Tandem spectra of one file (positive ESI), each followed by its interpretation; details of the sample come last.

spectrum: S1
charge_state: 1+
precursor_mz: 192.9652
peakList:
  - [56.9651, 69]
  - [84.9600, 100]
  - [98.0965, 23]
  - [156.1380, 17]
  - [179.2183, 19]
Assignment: Reads as inorganic or metal-containing ion. The spectrum may be mixed. tR 334 s. CE 40.

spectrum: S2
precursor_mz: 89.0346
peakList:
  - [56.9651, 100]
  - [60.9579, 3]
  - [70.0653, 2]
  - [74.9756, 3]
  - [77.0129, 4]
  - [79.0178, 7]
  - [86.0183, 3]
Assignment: Ion formula probably C2H5N2O2+. Some main peaks are unassigned, so the spectrum may be mixed. The spectrum may be mixed. tR 335 s. CE 40.

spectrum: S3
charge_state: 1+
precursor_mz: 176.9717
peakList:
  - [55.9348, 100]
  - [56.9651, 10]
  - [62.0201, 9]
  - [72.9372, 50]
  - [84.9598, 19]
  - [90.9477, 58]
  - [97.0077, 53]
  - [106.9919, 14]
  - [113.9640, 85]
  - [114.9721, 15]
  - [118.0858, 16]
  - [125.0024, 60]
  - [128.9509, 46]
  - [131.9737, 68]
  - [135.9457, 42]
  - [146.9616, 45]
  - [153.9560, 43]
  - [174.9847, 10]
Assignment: Reads as inorganic or metal-containing ion. The spectrum may be mixed. tR 336 s. CE 40.

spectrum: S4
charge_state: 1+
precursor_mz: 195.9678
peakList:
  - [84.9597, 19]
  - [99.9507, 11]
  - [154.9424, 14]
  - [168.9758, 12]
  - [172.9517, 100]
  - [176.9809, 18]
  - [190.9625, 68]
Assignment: Reads as inorganic or metal-containing ion. tR 336 s. CE 40.

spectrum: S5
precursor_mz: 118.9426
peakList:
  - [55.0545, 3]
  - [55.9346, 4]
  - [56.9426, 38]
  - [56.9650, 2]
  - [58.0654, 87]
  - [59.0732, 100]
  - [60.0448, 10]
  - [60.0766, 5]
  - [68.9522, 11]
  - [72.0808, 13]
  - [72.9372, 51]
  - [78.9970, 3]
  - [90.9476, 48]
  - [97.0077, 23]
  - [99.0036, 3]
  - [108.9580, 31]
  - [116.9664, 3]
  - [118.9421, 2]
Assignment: Reads as iron adduct ion (FeCH3O3+). tR 338 s. CE 40.

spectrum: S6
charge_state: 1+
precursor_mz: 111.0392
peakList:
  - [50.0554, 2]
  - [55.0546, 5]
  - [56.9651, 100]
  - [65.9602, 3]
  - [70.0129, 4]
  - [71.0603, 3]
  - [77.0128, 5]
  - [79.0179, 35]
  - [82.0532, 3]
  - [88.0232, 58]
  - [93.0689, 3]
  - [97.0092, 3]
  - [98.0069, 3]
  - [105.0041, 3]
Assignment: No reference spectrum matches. No formula scored well. The spectrum may be mixed. tR 338 s. CE 40.

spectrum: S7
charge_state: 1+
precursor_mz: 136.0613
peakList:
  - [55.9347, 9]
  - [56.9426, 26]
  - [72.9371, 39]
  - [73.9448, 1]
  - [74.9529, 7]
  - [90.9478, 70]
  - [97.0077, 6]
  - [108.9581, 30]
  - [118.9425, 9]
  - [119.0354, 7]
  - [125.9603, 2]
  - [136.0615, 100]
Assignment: Ion formula probably C5H6N5+. Some main peaks are unassigned, so the spectrum may be mixed. tR 339 s. CE 40.

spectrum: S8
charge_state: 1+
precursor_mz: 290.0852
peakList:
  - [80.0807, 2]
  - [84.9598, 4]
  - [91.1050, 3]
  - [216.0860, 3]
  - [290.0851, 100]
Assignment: Ion formula probably C10H13N5NaO4+. Another ion of the same compound would help confirm this. tR 340 s. CE 40.

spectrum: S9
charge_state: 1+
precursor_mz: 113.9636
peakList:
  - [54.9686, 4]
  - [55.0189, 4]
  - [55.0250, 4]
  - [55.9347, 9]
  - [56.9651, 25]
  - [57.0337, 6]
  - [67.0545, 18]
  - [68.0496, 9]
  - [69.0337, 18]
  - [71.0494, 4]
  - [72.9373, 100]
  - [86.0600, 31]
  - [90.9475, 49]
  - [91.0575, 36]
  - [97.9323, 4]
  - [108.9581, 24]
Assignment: Reads as iron adduct ion (FeC2H4NO+). tR 340 s. CE 40.

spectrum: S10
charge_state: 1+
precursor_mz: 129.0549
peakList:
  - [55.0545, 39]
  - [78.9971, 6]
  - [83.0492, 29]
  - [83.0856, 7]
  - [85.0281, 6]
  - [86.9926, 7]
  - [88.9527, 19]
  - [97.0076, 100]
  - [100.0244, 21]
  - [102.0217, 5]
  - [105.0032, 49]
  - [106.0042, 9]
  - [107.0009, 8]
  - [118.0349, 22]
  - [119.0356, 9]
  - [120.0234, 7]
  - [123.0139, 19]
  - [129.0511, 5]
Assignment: Ion formula probably C6H9O3+. The call may need more than this one scan. Some main peaks are unassigned, so the spectrum may be mixed. The spectrum may be mixed. tR 340 s. CE 40.

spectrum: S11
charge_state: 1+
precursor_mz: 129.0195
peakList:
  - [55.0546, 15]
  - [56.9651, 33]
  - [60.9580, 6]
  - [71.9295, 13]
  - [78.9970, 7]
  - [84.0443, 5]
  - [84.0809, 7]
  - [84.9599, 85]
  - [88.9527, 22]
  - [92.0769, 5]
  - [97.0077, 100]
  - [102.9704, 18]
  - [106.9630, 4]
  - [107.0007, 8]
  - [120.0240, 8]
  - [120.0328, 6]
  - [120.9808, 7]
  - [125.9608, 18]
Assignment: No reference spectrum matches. No formula scored well. The spectrum may be mixed. tR 341 s. CE 40.

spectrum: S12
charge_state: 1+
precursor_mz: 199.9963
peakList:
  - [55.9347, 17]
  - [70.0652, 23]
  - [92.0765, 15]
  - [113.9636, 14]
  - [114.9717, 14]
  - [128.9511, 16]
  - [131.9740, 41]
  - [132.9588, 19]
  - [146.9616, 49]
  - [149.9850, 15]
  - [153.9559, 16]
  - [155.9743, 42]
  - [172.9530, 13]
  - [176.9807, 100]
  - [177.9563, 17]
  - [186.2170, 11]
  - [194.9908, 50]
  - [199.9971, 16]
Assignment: Reads as inorganic or metal-containing ion. tR 342 s. CE 40.

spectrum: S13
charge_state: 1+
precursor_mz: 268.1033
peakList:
  - [136.0615, 100, "C5H6N5+ protonated adenine"]
  - [137.0661, 3]
  - [268.1042, 3, "C10H14N5O4+ (precursor)"]
Assignment: [M+H]+ of C10H13N5O4, probably Adenosine, Nc1ncnc2c1ncn2C1OC(CO)C(O)C1O. tR 343 s. CE 40.
Structure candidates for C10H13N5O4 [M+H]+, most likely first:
Adenosine, Nc1ncnc2c1ncn2C1OC(CO)C(O)C1O: 0.75
something else: 0.25

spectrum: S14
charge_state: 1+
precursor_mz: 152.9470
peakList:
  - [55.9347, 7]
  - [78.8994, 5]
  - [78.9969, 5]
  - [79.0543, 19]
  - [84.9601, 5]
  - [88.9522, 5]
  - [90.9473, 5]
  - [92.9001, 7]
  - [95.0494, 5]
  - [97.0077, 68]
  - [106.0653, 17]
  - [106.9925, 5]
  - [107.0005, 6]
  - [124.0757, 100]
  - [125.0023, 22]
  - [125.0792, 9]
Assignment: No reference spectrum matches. No formula scored well. The spectrum may be mixed. tR 344 s. CE 40.

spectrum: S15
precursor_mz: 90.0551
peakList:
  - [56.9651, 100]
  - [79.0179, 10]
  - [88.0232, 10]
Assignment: Ion formula probably C3H8NO2+. Some main peaks are unassigned, so the spectrum may be mixed. The spectrum may be mixed. tR 344 s. CE 40.

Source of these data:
Organism: Canis lupus familiaris
Instrument: Thermo Q Exactive Orbitrap
This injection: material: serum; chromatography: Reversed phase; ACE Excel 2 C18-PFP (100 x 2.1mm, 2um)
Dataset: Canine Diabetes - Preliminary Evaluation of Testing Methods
